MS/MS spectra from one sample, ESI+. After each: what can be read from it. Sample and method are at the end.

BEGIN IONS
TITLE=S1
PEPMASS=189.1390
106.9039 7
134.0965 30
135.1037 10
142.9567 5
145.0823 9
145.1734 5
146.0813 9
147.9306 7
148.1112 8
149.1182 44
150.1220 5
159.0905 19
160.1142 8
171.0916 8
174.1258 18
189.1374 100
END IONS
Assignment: The ion is C12H17N2+. A better scan would help confirm this. Elutes at 801 s.
Annotated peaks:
134.0965 C9H12N+ loss of C3H5N
148.1112 C10H14N+ loss of C2H3N
159.0905 C10H11N2+ loss of C2H6
189.1374 precursor

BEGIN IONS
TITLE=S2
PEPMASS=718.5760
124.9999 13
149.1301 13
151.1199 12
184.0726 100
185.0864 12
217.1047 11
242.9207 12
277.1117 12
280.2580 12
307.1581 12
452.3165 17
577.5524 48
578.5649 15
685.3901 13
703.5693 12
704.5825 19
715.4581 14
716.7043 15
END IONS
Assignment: Best ion formula, uncertain: C40H81NO7P+. Elutes at 769 s.

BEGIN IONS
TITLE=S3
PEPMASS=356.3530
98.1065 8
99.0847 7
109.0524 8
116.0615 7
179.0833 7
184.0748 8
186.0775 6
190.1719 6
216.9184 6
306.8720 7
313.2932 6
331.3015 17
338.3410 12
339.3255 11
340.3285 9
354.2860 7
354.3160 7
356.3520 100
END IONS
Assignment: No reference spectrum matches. No formula scored well. Losses from the precursor: NH3 to 339.3255, H2O to 338.3410. Elutes at 770 s.

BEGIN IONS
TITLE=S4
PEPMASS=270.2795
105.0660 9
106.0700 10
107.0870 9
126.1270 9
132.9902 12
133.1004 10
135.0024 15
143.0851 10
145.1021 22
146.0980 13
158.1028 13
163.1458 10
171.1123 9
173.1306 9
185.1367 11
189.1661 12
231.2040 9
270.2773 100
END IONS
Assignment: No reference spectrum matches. No formula scored well. By mass alone: 126.1270 C8H16N+. Elutes at 772 s.

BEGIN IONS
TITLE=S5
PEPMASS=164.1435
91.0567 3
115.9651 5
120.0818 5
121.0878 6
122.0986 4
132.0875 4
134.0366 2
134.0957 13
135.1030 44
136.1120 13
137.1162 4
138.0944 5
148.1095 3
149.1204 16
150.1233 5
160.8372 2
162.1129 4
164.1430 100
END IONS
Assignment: C11H18N+; most likely C11H17N as [M+H]+. No structure assigned. Class: Pyridines and derivatives. A better scan would help confirm this. Elutes at 779 s.
Annotated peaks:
120.0818 C8H10N+ loss of C3H8
134.0957 C9H12N+ loss of C2H6
136.1120 C9H14N+ loss of C2H4
164.1430 precursor

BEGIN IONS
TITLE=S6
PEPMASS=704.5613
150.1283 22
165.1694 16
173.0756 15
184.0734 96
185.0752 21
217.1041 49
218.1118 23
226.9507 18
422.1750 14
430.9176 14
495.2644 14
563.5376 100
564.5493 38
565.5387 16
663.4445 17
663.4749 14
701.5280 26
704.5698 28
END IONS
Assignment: Best ion formula, uncertain: C39H79NO7P+. Elutes at 808 s.

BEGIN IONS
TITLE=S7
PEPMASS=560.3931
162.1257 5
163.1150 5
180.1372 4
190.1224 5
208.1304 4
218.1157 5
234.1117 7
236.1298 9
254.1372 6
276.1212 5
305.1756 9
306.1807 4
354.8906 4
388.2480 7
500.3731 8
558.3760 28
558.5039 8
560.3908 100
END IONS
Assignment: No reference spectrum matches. Candidate ion formulas, none certain: C33H54NO6+ 0.15. Losses from the precursor: C2H4O2 to 500.3731. Elutes at 790 s.

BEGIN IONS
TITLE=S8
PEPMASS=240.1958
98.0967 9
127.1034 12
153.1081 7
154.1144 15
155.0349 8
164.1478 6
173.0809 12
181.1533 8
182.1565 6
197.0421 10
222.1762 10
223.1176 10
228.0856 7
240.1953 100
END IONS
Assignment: Best ion formula, uncertain: C14H26NO2+. A better scan would help confirm this. Elutes at 779 s.

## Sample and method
Source given for the study: mixed oral bacterial isolates
MS platform: maXis
Material: biofilm extract
Study: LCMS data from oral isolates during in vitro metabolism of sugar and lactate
